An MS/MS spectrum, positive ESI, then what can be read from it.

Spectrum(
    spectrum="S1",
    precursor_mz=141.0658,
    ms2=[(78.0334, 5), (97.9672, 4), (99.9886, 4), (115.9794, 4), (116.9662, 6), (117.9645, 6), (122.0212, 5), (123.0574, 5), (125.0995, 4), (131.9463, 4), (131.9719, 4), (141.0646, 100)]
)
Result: Best ion formula, uncertain: C6H9N2O2+. Retention 32 s.

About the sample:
Sample origin: Homo sapiens
Mass spectrometer: maXis
Study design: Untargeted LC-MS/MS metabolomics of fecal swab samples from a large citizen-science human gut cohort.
Clinical group: unhealthy (not otherwise specified)
Material: feces
Extract: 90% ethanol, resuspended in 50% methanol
Project: AmericanGut3K dataset
Tags: Fecal
